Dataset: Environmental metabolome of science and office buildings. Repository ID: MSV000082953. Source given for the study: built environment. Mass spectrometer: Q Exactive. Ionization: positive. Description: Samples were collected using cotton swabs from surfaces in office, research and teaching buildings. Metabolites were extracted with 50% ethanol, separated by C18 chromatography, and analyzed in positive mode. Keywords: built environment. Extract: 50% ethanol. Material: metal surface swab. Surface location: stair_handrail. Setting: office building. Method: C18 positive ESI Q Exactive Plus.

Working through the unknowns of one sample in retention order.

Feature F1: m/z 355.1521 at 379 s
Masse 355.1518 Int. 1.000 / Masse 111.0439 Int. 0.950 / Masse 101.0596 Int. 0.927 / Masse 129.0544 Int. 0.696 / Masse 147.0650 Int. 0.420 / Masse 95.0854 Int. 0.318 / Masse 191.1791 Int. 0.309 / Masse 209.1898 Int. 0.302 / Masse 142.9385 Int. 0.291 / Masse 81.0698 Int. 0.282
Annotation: Fragments with one fitting formula: 147.0650 C6H11O4+, 129.0544 C6H9O3+, 111.0439 C6H7O2+, 101.0596 C5H9O2+, 95.0854 C7H11+, 81.0698 C6H9+.

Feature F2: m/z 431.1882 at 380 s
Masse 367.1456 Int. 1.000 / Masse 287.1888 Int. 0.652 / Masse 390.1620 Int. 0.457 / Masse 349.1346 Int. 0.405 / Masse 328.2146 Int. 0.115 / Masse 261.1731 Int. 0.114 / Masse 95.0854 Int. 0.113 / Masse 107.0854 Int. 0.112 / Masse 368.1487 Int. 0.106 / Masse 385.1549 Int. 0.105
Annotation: Fragments with one fitting formula: 107.0854 C8H11+, 95.0854 C7H11+.

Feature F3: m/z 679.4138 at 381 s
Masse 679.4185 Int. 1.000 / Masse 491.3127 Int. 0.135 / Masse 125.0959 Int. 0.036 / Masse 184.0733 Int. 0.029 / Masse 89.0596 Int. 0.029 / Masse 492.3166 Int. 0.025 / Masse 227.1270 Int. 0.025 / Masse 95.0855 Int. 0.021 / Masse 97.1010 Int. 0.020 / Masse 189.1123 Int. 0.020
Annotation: Fragments with one fitting formula: 125.0959 C8H13O+, 97.1010 C7H13+, 95.0855 C7H11+, 89.0596 C4H9O2+. Commonly read as 89.0596 (polyethylene glycol unit), though other structures fit.

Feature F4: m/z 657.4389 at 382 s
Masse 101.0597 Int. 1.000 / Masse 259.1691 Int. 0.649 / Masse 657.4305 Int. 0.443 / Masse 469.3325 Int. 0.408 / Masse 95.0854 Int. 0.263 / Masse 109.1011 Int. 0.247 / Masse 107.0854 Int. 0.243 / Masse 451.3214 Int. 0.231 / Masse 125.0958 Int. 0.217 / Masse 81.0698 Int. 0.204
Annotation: Fragments with one fitting formula: 125.0958 C8H13O+, 109.1011 C8H13+, 107.0854 C8H11+, 101.0597 C5H9O2+, 95.0854 C7H11+, 81.0698 C6H9+.

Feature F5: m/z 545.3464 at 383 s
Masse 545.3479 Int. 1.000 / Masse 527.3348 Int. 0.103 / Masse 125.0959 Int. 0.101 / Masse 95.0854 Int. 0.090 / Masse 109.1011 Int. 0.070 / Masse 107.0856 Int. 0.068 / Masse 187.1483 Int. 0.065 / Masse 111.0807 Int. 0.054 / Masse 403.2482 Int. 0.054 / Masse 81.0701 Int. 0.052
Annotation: Tentative composition C32H49O7+. A better scan would help confirm this.

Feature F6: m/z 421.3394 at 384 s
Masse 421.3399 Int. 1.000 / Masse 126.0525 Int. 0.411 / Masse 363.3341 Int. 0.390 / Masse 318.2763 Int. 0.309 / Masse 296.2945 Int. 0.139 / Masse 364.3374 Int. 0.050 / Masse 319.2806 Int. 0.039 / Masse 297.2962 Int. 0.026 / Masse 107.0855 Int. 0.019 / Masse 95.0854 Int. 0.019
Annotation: Likely pendecamaine, CCCCCCCCCCCCCCCC(=O)NCCC[N+](C)(C)CC(=O)[O-] or a close isomer (C23H46N2O3, [M+Na]+).
Ranked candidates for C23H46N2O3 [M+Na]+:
pendecamaine, CCCCCCCCCCCCCCCC(=O)NCCC[N+](C)(C)CC(=O)[O-] (0.76)
none of these (0.24)

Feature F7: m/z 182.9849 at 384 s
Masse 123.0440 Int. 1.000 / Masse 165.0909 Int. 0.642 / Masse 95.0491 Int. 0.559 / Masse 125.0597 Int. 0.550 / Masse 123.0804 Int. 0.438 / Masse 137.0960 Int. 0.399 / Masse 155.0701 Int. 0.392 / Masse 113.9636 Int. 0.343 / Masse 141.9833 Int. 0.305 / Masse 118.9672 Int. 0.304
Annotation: Likely inorganic or metal-containing ion. A better scan would help confirm this.

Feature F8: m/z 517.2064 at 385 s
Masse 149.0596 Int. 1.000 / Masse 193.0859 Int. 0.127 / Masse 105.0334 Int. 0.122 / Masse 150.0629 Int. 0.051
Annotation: Tentative composition C27H33O10+. Likely class: Benzene and substituted derivatives.
Ranked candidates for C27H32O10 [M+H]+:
O=C(CCCC(=O)OCCOCCOC(=O)c1ccccc1)OCCOCCOC(=O)c1ccccc1 (in silico) (0.15)
CC(C)(C(=O)OCCOCCOC(=O)c1ccccc1)C(=O)OCCOCCOC(=O)c1ccccc1 (in silico) (0.03)
none of these (0.82)

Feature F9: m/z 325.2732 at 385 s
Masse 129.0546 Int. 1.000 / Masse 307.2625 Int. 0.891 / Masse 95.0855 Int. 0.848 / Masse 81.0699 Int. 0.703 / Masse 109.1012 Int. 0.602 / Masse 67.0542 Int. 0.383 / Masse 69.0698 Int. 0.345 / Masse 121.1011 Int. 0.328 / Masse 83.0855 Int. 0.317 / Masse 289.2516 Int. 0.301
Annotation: Losses from the precursor: H2O to 307.2625, 2 H2O to 289.2516. Fragments with one fitting formula: 129.0546 C6H9O3+, 121.1011 C9H13+, 109.1012 C8H13+, 95.0855 C7H11+, 83.0855 C6H11+, 81.0699 C6H9+, 69.0698 C5H9+, 67.0542 C5H7+.

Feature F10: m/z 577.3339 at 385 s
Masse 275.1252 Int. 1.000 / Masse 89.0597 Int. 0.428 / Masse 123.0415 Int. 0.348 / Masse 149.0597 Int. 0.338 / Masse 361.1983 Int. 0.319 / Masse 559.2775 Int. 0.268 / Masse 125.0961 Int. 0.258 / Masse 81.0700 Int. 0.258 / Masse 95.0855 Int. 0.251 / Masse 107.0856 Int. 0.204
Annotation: Candidate ion formulas, none certain: C30H50NaO9+, score 0.28. Fragments with one fitting formula: 125.0961 C8H13O+, 107.0856 C8H11+, 95.0855 C7H11+, 89.0597 C4H9O2+, 81.0700 C6H9+. Commonly read as 89.0597 (polyethylene glycol unit), though other structures fit.

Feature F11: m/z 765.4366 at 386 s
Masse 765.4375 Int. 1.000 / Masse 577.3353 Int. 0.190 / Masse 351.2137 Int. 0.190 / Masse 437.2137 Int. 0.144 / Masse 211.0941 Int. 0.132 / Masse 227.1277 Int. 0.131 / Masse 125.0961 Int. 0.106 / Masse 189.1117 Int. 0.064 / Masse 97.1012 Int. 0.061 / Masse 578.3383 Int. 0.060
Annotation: C39H66NaO13+; most likely C39H66O13 as [M+Na]+. No structure assigned.

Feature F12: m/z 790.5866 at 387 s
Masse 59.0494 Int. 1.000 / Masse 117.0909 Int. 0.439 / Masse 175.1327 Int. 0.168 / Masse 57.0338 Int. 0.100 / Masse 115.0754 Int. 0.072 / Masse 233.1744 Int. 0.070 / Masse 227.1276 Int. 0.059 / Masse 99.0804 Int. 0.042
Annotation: [M+NH4]+ of C39H80O14, probably CC(O)COC(C)COC(C)COC(C)COC(C)COC(C)COC(C)COC(C)COC(C)COC(C)COC(C)COC(C)COC(C)CO. Likely class: Organooxygen compounds.
Ranked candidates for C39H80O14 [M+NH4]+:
CC(O)COC(C)COC(C)COC(C)COC(C)COC(C)COC(C)COC(C)COC(C)COC(C)COC(C)COC(C)COC(C)CO (0.76)
none of these (0.24)

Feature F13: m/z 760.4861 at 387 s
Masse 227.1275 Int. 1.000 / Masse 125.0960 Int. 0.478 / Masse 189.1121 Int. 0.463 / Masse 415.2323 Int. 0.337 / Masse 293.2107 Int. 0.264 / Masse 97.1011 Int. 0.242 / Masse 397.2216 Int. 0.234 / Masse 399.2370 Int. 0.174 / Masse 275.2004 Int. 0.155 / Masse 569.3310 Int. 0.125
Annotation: C39H70NO13+; most likely C39H66O13 as [M+NH4]+. No structure assigned.

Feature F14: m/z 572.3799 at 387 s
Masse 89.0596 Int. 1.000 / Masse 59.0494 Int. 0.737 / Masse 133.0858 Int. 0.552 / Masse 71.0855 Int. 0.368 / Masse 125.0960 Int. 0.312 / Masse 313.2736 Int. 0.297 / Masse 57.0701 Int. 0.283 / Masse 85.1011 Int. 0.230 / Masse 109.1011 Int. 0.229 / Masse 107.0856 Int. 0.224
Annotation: Tentative composition C30H54NO9+. This spectrum alone may not be enough to confirm it.

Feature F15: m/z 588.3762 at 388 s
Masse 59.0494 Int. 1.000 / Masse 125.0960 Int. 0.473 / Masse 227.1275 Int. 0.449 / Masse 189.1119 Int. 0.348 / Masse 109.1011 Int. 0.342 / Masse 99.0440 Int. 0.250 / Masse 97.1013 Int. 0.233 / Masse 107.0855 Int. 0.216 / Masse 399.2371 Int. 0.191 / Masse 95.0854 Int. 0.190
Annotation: C30H54NO10+; most likely C30H50O10 as [M+NH4]+. No structure assigned.

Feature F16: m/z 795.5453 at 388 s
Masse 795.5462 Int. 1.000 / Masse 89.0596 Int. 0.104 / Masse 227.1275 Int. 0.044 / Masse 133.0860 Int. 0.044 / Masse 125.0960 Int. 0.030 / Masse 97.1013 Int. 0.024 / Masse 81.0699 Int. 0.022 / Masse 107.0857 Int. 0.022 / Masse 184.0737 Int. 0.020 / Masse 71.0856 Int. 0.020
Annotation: Tentative composition C39H80NaO14+. This ion alone may not settle the call.

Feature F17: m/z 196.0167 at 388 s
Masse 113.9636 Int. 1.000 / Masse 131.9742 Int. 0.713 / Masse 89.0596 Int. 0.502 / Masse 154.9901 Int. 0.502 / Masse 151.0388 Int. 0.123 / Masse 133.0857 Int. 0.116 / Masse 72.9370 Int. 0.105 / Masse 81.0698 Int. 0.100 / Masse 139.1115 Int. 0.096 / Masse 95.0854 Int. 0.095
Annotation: Likely iron adduct ion: FeC6H10N3O+.

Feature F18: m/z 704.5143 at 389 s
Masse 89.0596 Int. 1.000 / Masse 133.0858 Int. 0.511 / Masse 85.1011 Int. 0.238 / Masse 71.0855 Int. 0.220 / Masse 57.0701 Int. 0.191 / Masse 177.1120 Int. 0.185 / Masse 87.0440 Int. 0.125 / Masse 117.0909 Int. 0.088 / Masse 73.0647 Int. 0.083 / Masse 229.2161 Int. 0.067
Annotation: Tentatively CCCCCCCCCCOCCOCCOCCOCCOCCOCCOCCOCCOCCOCCOCCOCCO or a related isomer (C34H70O13, [M+NH4]+). Likely class: Organooxygen compounds.
Ranked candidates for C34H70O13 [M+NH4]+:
CCCCCCCCCCOCCOCCOCCOCCOCCOCCOCCOCCOCCOCCOCCOCCO (0.53)
none of these (0.47)

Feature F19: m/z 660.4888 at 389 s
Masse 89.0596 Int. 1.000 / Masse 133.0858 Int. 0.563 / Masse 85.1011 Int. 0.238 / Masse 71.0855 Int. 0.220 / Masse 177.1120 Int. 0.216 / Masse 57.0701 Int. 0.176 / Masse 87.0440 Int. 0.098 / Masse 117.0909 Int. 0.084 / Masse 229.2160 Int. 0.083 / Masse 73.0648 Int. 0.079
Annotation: Tentatively CCCCCCCCCCOCCOCCOCCOCCOCCOCCOCCOCCOCCOCCOCCO or a related isomer (C32H66O12, [M+NH4]+). Likely class: Organooxygen compounds.
Ranked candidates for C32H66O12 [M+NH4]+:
CCCCCCCCCCOCCOCCOCCOCCOCCOCCOCCOCCOCCOCCOCCO (0.60)
none of these (0.40)

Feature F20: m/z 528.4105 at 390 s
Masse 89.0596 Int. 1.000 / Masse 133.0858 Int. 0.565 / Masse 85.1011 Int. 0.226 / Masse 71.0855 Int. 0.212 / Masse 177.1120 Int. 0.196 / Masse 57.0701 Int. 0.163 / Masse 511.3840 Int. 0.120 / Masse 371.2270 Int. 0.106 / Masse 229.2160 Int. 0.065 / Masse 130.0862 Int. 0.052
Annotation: Likely CCCCCCCCCCOCCOCCOCCOCCOCCOCCOCCOCCO or a close isomer (C26H54O9, [M+NH4]+). Likely class: Organooxygen compounds.
Ranked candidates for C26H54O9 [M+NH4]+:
CCCCCCCCCCOCCOCCOCCOCCOCCOCCOCCOCCO (0.71)
none of these (0.29)

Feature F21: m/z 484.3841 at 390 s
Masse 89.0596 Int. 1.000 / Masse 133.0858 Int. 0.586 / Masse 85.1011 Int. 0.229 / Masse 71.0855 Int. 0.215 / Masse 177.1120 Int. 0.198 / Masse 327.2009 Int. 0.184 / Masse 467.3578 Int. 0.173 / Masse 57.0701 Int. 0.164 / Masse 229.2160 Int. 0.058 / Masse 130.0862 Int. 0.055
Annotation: Tentatively CCCCCCCCCCOCCOCCOCCOCCOCCOCCOCCO or a related isomer (C24H50O8, [M+NH4]+). Likely class: Organooxygen compounds.
Ranked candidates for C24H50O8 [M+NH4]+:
CCCCCCCCCCOCCOCCOCCOCCOCCOCCOCCO (0.68)
none of these (0.32)

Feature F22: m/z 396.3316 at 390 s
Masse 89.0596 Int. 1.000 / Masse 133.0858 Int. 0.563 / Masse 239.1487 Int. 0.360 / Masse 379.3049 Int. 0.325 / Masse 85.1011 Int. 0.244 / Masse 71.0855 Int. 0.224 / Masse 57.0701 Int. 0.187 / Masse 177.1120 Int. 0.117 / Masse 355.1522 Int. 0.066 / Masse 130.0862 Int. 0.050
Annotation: Tentatively 2-[2-[2-[2-(2-decoxyethoxy)ethoxy]ethoxy]ethoxy]ethanol, CCCCCCCCCCOCCOCCOCCOCCOCCO or a related isomer (C20H42O6, [M+NH4]+). Likely class: Organooxygen compounds.
Ranked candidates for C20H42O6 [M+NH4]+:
2-[2-[2-[2-(2-decoxyethoxy)ethoxy]ethoxy]ethoxy]ethanol, CCCCCCCCCCOCCOCCOCCOCCOCCO (0.53)
CCCCC(C)CCCCOCCOCCOCCOCCOCCO (0.06)
CCCCCCC(C)CCOCCOCCOCCOCCOCCO (0.05)
CC(C)CCCCCCCOCCOCCOCCOCCOCCO (0.04)
CCCCCC(C)CCCOCCOCCOCCOCCOCCO (0.04)
none of these (0.28)

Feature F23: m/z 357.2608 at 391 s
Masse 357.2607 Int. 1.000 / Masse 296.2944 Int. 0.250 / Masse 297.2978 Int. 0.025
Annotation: Tentative composition C18H38NaO5+. A better scan would help confirm this.

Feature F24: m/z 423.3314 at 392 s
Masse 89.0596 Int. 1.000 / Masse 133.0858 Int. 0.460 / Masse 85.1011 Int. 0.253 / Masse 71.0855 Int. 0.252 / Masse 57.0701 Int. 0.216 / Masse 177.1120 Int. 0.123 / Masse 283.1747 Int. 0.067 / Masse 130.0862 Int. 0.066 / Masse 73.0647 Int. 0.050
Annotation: Tentatively CCCCCCCCCCOCCOCCOCCOCCOCCOCCO or a related isomer (C22H46O7, [M+H]+). Likely class: Organooxygen compounds.
Ranked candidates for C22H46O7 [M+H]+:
CCCCCCCCCCOCCOCCOCCOCCOCCOCCO (0.59)
none of these (0.41)

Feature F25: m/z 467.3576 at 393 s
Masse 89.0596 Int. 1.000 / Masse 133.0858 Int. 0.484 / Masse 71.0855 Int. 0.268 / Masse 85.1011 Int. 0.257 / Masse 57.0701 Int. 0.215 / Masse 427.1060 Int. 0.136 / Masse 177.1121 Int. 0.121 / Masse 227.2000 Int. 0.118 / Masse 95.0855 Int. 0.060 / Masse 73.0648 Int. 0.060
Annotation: C24H51O8+; most likely C24H50O8 as [M+H]+. No structure assigned. Likely class: Organooxygen compounds. A better scan would help confirm this.

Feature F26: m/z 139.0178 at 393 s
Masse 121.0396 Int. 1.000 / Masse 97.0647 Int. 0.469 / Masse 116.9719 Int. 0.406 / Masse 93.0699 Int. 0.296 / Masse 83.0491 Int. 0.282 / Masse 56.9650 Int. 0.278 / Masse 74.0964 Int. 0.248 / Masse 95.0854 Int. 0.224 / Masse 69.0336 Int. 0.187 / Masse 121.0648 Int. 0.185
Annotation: No annotation.

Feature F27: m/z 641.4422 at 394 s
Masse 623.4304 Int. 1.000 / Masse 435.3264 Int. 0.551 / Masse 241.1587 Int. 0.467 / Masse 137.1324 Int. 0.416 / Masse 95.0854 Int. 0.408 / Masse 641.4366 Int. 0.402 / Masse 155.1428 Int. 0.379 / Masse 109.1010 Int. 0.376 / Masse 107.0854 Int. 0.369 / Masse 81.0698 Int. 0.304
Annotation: Candidate ion formulas, none certain: C39H61O7+, score 0.76; C40H57N4O3+, score 0.08. Top candidate: [M+H]+ of C39H60O7. Losses from the precursor: H2O to 623.4304. Fragments with one fitting formula: 155.1428 C10H19O+, 137.1324 C10H17+, 109.1010 C8H13+, 107.0854 C8H11+, 95.0854 C7H11+, 81.0698 C6H9+.

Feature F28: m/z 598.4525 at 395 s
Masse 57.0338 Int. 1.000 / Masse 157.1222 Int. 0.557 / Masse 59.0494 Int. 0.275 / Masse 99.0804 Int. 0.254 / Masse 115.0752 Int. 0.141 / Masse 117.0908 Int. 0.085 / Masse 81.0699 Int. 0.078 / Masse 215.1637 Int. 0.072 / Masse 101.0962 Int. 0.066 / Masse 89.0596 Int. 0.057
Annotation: C30H64NO10+; most likely C30H60O10 as [M+NH4]+. No structure assigned.
Ranked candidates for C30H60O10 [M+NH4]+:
C=CCOCC(C)OCC(C)OCC(C)OCC(C)OCC(C)OCC(C)OCC(C)OCC(C)OCC(C)O (in silico) (0.07)
C=CCOC(C)COC(C)COC(C)COC(C)COC(C)COC(C)COC(C)COC(C)COC(C)CO (in silico) (0.04)
none of these (0.89)

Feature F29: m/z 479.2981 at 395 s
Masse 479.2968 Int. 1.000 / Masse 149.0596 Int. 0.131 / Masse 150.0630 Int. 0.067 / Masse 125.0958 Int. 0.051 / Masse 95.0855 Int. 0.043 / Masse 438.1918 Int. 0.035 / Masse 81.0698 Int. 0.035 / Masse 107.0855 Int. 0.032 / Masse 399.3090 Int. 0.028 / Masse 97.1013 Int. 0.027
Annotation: Fragments with one fitting formula: 125.0958 C8H13O+, 107.0855 C8H11+, 97.1013 C7H13+, 95.0855 C7H11+, 81.0698 C6H9+.

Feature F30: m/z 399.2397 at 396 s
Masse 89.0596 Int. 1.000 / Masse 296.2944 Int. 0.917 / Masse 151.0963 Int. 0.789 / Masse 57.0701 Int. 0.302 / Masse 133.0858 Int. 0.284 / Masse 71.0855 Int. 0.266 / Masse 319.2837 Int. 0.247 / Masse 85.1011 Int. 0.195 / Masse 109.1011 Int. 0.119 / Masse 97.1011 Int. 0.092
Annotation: Tentative composition C18H39O7S+.
Ranked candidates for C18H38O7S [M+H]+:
2-[2-(2-dodecoxyethoxy)ethoxy]ethyl hydrogen sulfate, CCCCCCCCCCCCOCCOCCOCCOS(=O)(=O)O (0.43)
none of these (0.57)

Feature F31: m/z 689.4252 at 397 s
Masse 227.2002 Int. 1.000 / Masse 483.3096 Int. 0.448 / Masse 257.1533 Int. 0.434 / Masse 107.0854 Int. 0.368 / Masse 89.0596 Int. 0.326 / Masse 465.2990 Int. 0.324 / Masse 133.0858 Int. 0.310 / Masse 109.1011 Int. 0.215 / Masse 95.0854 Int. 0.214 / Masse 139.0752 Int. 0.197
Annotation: Tentative composition C39H61O10+.

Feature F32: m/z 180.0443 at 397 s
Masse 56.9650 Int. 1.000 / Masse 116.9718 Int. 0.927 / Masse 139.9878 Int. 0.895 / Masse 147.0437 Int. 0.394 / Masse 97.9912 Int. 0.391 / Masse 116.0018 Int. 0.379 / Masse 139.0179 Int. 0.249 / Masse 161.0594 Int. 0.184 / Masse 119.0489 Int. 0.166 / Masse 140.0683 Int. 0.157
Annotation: No confident match or formula.

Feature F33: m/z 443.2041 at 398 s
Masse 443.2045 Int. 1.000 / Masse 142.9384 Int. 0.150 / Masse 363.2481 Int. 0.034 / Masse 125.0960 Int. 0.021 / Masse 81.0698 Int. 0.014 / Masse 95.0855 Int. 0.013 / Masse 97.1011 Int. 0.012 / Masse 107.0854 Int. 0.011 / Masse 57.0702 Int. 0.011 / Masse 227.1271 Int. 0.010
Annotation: Losses from the precursor: SO3 to 363.2481. Fragments with one fitting formula: 125.0960 C8H13O+, 107.0854 C8H11+, 97.1011 C7H13+, 95.0855 C7H11+, 81.0698 C6H9+, 57.0702 C4H9+.

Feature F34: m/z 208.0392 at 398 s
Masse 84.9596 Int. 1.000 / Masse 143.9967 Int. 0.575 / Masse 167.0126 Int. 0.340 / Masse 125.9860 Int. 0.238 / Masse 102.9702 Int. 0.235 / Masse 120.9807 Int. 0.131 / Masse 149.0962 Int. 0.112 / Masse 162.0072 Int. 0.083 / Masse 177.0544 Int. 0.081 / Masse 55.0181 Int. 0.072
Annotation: Likely calcium adduct ion: CaC7H10N3O2+. A better scan would help confirm this.
